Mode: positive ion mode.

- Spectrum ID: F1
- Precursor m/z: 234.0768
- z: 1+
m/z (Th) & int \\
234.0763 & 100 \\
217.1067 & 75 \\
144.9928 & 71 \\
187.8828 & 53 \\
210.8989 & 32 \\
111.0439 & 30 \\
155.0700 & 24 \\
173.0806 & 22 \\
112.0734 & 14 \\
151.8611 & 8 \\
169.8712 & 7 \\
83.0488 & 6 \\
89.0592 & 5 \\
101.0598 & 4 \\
Ion C7H17NNaO4S+, likely [M+Na]+ of C7H17NO4S; structure open. The spectrum may be mixed. Observed at 69 s. Energy setting: 40.

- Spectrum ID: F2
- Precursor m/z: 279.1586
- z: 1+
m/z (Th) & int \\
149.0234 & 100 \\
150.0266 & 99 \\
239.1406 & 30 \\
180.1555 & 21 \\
Tentatively Dibutyl phthalate, CCCCOC(=O)c1ccccc1C(=O)OCCCC or a related isomer (C16H22O4, [M+H]+). Much of the strong signal is not assigned to this ion. Observed at 68 s. Energy setting: 40.

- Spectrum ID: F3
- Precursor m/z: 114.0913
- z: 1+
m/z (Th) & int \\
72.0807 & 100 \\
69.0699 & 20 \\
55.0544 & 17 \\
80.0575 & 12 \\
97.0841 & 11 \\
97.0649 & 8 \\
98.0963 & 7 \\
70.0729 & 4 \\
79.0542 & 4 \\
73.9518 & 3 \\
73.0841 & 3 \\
Ion C6H12NO+, likely [M+H]+ of C6H11NO; structure open. Confidence 0.75. Observed at 72 s. Energy setting: 40.
Annotated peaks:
m/z 55.0544 C4H7+ (loss of C2H5NO)
m/z 69.0699 C5H9+ (loss of CH3NO)
m/z 72.0807 C4H10N+ (loss of C2H2O)
m/z 97.0649 C6H9O+ (loss of NH3)

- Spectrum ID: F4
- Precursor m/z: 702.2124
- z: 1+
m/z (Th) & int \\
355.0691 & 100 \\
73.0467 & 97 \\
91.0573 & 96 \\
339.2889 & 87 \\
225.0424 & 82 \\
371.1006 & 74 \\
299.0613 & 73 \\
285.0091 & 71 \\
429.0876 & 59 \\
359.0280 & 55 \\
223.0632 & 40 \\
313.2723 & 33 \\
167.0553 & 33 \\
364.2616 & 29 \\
Unassigned. Observed at 81 s. Energy setting: 40.

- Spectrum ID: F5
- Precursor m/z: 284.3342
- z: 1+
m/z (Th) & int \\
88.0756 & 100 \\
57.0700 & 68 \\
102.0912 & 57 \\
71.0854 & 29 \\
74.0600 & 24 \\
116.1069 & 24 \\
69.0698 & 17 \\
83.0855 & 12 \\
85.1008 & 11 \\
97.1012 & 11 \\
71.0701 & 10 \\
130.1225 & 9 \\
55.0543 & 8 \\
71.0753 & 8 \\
Fragments with one fitting formula: 83.0855 C6H11+, 74.0600 C3H8NO+, 71.0854 C5H11+, 69.0698 C5H9+, 57.0700 C4H9+, 55.0543 C4H7+. The spectrum may be mixed. Observed at 87 s. Energy setting: 40.

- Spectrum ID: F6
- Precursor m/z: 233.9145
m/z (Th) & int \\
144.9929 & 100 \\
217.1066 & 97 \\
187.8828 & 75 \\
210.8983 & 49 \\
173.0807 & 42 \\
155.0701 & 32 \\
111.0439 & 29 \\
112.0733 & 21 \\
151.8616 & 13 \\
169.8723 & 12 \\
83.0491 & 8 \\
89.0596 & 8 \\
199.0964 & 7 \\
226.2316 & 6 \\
Not annotated. The spectrum may be mixed. Observed at 68 s. Energy setting: 40.

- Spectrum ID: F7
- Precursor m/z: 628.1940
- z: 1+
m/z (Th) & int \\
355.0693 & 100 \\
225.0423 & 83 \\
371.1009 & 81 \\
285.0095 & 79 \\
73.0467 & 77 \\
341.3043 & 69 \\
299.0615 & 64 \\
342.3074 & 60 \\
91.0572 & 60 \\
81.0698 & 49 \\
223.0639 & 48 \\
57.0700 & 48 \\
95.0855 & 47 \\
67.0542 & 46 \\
Fragments with one fitting formula: 95.0855 C7H11+, 81.0698 C6H9+, 67.0542 C5H7+, 57.0700 C4H9+. Observed at 81 s. Energy setting: 40.

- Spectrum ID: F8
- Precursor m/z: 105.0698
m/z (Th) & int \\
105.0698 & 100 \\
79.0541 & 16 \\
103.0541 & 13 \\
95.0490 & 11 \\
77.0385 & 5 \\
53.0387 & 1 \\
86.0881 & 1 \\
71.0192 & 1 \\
Composition C8H9+; not identified further. Observed at 88 s. Energy setting: 40.

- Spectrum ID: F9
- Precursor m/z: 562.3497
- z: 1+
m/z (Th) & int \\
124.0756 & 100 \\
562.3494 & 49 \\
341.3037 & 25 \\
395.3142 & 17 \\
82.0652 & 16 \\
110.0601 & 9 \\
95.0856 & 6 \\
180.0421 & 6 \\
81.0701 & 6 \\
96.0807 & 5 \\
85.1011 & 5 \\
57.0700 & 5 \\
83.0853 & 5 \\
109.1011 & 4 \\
Ranked ion formulas (unconfirmed): C28H53NO8P+, score 0.61. If right, neutral C28H52NO8P, [M+H]+. If C28H53NO8P+: peaks explained: 395.3142 C24H43O4+, 341.3037 C21H41O3+, 180.0421 C5H11NO4P+, 124.0756 C7H10NO+, 110.0601 C6H8NO+, 109.1011 C8H13+, 96.0807 C6H10N+, 95.0856 C7H11+, 85.1011 C6H13+, 83.0853 C6H11+, 82.0652 C5H8N+, 81.0701 C6H9+, 57.0700 C4H9+. Observed at 78 s. Energy setting: 40.

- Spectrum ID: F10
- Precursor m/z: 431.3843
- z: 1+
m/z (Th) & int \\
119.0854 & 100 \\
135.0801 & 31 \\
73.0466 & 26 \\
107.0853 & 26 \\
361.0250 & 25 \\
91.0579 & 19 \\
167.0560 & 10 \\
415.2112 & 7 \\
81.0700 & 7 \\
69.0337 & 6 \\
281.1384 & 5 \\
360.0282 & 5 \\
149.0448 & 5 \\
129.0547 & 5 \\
Ranked ion formulas (unconfirmed): C24H51N2O4+, score 0.40. Fragments with one fitting formula: 167.0560 C6H7N4O2+, 135.0801 C9H11O+, 119.0854 C9H11+, 107.0853 C8H11+, 81.0700 C6H9+, 69.0337 C4H5O+. Observed at 88 s. Energy setting: 40.

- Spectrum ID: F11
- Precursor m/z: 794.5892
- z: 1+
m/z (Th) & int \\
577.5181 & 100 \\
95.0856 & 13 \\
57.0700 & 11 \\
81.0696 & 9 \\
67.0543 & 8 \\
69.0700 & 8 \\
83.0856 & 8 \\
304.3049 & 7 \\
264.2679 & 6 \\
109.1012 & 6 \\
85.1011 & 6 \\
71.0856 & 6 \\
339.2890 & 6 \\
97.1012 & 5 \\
Fragments with one fitting formula: 109.1012 C8H13+, 97.1012 C7H13+, 95.0856 C7H11+, 85.1011 C6H13+, 83.0856 C6H11+, 81.0696 C6H9+, 71.0856 C5H11+, 69.0700 C5H9+, 67.0543 C5H7+, 57.0700 C4H9+. Observed at 75 s. Energy setting: 40.

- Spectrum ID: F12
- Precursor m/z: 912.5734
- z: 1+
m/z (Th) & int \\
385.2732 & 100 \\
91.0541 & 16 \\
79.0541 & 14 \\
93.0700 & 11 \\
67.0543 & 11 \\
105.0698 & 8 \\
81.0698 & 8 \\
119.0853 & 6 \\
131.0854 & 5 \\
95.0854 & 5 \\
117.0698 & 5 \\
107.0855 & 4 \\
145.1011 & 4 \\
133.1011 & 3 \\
Fragments with one fitting formula: 131.0854 C10H11+, 119.0853 C9H11+, 105.0698 C8H9+, 95.0854 C7H11+, 93.0700 C7H9+, 91.0541 C7H7+, 81.0698 C6H9+, 79.0541 C6H7+, 67.0543 C5H7+. Observed at 73 s. Energy setting: 40.

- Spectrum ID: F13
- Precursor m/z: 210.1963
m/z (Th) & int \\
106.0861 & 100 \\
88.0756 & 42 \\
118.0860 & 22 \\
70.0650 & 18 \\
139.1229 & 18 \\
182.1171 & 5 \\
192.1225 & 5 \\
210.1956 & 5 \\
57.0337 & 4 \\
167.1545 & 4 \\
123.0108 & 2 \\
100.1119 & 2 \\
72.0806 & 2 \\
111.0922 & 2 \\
Composition C12H24N3+; not identified further. Another ion of the same compound would help confirm this. Much of the strong signal is not assigned to this ion. The spectrum may be mixed. Observed at 67 s. Energy setting: 40.

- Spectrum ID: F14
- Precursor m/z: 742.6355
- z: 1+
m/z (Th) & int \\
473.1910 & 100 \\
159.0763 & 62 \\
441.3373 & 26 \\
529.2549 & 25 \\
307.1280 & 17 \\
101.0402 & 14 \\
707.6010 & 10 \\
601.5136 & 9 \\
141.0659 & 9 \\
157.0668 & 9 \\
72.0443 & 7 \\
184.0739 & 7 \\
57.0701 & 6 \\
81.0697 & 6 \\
Fragments with one fitting formula: 159.0763 C6H11N2O3+, 141.0659 C6H9N2O2+, 81.0697 C6H9+, 72.0443 C3H6NO+, 57.0701 C4H9+. The spectrum may be mixed. Observed at 87 s. Energy setting: 40.

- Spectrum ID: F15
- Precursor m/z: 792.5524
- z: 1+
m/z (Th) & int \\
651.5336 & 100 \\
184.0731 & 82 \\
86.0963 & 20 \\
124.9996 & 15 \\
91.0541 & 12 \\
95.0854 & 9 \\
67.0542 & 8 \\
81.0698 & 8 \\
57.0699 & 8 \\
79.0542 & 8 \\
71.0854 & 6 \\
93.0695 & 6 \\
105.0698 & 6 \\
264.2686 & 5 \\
Best ion formula, uncertain: C45H79NO8P+. Class: Glycerophospholipids. Confidence 0.85. Observed at 88 s. Energy setting: 40.
Annotated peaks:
m/z 57.0699 C4H9+
m/z 67.0542 C5H7+
m/z 71.0854 C5H11+
m/z 79.0542 C6H7+
m/z 81.0698 C6H9+
m/z 86.0963 C5H12N+
m/z 91.0541 C7H7+
m/z 93.0695 C7H9+
m/z 95.0854 C7H11+
m/z 105.0698 C8H9+
m/z 124.9996 C2H6O4P+
m/z 184.0731 C5H15NO4P+
m/z 264.2686 C18H34N+
m/z 651.5336 C43H71O4+

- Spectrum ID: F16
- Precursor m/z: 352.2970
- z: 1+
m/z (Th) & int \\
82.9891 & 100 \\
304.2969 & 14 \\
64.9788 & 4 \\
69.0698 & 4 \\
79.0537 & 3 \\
Ranked ion formulas (unconfirmed): C18H43NO3P+, score 0.28. Observed at 76 s. Energy setting: 40.

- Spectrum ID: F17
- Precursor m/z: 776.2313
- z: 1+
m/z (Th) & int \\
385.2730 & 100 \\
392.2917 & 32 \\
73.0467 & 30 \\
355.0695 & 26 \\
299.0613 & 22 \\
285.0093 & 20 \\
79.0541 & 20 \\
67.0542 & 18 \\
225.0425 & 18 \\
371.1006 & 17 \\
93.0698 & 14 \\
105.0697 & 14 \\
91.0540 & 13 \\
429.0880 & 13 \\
Reads as siloxane background ion. Confidence 0.95. The spectrum may be mixed. Observed at 82 s. Energy setting: 40.

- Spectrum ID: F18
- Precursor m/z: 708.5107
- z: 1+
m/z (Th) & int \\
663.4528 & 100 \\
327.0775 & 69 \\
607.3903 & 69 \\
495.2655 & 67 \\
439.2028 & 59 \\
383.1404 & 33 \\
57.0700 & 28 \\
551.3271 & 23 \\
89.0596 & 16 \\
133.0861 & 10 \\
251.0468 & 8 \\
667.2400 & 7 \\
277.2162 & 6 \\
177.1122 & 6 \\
Ranked ion formulas (unconfirmed): C44H71NO4P+, score 0.14. Neutral losses: C2H7N to 663.4528. Fragments with one fitting formula: 133.0861 C6H13O3+, 89.0596 C4H9O2+, 57.0700 C4H9+. Observed at 83 s. Energy setting: 40.

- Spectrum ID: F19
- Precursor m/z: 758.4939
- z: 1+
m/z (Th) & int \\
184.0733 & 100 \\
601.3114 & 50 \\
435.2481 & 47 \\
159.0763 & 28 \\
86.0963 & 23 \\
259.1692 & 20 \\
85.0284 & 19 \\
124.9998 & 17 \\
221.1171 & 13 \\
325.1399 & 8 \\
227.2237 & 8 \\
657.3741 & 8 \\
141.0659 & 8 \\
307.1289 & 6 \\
Ranked ion formulas (unconfirmed): C42H68N3O9+, score 0.20. Fragments with one fitting formula: 159.0763 C6H11N2O3+, 141.0659 C6H9N2O2+, 86.0963 C5H12N+, 85.0284 C4H5O2+. Observed at 82 s. Energy setting: 40.

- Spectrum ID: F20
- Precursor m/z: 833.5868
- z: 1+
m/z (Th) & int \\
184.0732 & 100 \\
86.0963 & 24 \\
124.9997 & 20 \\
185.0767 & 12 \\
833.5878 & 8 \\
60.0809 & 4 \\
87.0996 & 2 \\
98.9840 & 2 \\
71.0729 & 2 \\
Likely the lipid PC 40:7 (C48H82NO8P, [M+H]+). What was isolated is the M+1 isotope of that ion. Confidence 0.86. Observed at 86 s. Energy setting: 40.

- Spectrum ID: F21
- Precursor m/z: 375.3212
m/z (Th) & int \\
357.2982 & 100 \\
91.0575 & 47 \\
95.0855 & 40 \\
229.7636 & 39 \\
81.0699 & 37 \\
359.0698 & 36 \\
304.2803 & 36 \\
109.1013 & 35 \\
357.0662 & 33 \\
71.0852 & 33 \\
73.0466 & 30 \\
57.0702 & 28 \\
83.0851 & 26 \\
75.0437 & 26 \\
Fragments with one fitting formula: 109.1013 C8H13+, 95.0855 C7H11+, 83.0851 C6H11+, 81.0699 C6H9+, 75.0437 C3H7O2+, 71.0852 C5H11+, 57.0702 C4H9+. Observed at 88 s. Energy setting: 40.

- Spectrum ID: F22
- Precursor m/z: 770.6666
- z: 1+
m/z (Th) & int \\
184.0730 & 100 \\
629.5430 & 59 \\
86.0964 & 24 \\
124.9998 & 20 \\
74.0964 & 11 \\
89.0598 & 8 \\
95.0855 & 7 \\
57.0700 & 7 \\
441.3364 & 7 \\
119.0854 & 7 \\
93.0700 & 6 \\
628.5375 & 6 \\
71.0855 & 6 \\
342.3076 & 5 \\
Fragments with one fitting formula: 119.0854 C9H11+, 95.0855 C7H11+, 93.0700 C7H9+, 89.0598 C4H9O2+, 86.0964 C5H12N+, 74.0964 C4H12N+, 71.0855 C5H11+, 57.0700 C4H9+. Observed at 86 s. Energy setting: 40.

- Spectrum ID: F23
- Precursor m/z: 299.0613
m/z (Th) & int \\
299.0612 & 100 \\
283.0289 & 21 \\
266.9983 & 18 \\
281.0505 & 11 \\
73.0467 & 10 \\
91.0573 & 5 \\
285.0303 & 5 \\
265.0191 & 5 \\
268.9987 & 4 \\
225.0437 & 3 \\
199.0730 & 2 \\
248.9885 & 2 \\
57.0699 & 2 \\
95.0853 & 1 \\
Neutral losses: H2O to 281.0505. Fragments with one fitting formula: 95.0853 C7H11+, 57.0699 C4H9+. Observed at 83 s. Energy setting: 40.

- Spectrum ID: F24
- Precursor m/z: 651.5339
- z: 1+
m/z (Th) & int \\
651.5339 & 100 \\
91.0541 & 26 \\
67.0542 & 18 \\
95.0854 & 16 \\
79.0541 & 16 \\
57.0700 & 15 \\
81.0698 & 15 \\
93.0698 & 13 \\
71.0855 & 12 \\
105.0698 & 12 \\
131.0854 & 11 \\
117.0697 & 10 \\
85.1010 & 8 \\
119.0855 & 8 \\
Best ion formula, uncertain: C43H71O4+. Observed at 74 s. Energy setting: 40.
Annotated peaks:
m/z 57.0700 C4H9+
m/z 67.0542 C5H7+
m/z 71.0855 C5H11+
m/z 79.0541 C6H7+
m/z 81.0698 C6H9+
m/z 85.1010 C6H13+
m/z 91.0541 C7H7+
m/z 93.0698 C7H9+
m/z 95.0854 C7H11+
m/z 105.0698 C8H9+
m/z 117.0697 C9H9+
m/z 119.0855 C9H11+
m/z 131.0854 C10H11+
m/z 651.5339 C43H71O4+ precursor

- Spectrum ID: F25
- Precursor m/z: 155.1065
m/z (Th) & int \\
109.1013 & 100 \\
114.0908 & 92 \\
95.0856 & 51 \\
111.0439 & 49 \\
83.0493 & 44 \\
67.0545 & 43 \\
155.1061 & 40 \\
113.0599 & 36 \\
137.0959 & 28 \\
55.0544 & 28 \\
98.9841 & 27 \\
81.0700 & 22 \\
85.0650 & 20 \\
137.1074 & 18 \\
Ion C9H15O2+, likely [M+H]+ of C9H14O2; structure open. Confidence 0.85. The spectrum may be mixed. Observed at 68 s. Energy setting: 40.
Annotated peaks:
m/z 55.0544 C4H7+
m/z 67.0545 C5H7+ (loss of C4H8O2)
m/z 81.0700 C6H9+ (loss of C3H6O2)
m/z 83.0493 C5H7O+ (loss of C4H8O)
m/z 85.0650 C5H9O+ (loss of C4H6O)
m/z 95.0856 C7H11+ (loss of C2H4O2)
m/z 109.1013 C8H13+ (loss of CH2O2)
m/z 111.0439 C6H7O2+ (loss of C3H8)
m/z 113.0599 C6H9O2+ (loss of C3H6)
m/z 137.0959 C9H13O+ (loss of H2O)
m/z 155.1061 C9H15O2+ precursor

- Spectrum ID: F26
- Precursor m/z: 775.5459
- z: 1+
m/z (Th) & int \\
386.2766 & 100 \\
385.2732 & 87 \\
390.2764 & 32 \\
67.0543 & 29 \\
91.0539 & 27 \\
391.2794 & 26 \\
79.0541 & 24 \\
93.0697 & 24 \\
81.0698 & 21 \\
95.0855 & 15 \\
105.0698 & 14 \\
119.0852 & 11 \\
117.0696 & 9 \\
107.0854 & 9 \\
Composition C45H77NO7P+; not identified further. Class: Glycerophospholipids. What was isolated is the M+1 isotope of that ion. Confidence 0.92. Observed at 80 s. Energy setting: 40.

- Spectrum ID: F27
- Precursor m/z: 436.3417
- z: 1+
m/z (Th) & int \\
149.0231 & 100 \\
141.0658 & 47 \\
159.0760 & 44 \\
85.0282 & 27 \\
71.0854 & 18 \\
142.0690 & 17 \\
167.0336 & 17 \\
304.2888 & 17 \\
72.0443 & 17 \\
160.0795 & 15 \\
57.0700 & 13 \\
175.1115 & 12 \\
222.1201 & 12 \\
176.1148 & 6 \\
Tentatively Diisononyl phthalate, CC(C)CCCCCCOC(=O)c1ccccc1C(=O)OCCCCCCC(C)C or a related isomer (C26H42O4, [M+NH4]+). Confidence 0.60. Observed at 84 s. Energy setting: 40.
Possible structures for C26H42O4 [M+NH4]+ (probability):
Diisononyl phthalate, CC(C)CCCCCCOC(=O)c1ccccc1C(=O)OCCCCCCC(C)C (39%)
Dinonyl phthalate, CCCCCCCCCOC(=O)c1ccccc1C(=O)OCCCCCCCCC (6%)
Octyl decyl phthalate, CCCCCCCCCCOC(=O)c1ccccc1C(=O)OCCCCCCCC (5%)
not listed (50%)
Annotated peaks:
m/z 57.0700 C4H9+
m/z 71.0854 C5H11+
m/z 85.0282 C4H5O2+
m/z 149.0231 C8H5O3+
m/z 167.0336 C8H7O4+
m/z 175.1115 C12H15O+

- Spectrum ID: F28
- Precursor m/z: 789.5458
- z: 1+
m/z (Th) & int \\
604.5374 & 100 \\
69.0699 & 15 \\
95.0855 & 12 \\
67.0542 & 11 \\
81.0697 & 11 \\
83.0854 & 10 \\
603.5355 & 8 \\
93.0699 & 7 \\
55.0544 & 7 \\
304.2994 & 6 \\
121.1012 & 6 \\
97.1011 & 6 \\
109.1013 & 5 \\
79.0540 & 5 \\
Composition C42H79NO10P+; not identified further. What was isolated is the M+1 isotope of that ion. Observed at 75 s. Energy setting: 40.

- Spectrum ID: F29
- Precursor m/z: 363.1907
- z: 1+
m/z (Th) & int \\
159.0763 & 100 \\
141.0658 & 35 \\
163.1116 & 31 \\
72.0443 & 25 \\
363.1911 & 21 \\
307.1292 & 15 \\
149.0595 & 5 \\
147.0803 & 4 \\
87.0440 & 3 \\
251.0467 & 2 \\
Best ion formula, uncertain: C19H27N2O5+. Another ion of the same compound would help confirm this. Confidence 0.73. Observed at 82 s. Energy setting: 40.
Annotated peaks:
m/z 72.0443 C3H6NO+
m/z 141.0658 C6H9N2O2+
m/z 149.0595 C9H9O2+
m/z 159.0763 C6H11N2O3+
m/z 163.1116 C11H15O+
m/z 307.1292 C15H19N2O5+ (loss of C4H8)
m/z 363.1911 C19H27N2O5+ precursor

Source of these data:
Acquired on: Thermo Q Exactive HF-X Orbitrap
Run type: pooled QC
Method: data-dependent MS/MS, positive mode
Sample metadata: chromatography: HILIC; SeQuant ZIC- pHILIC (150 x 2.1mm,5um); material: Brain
Project: Balancing brain metabolic states during sickness and recovery sleep
Repository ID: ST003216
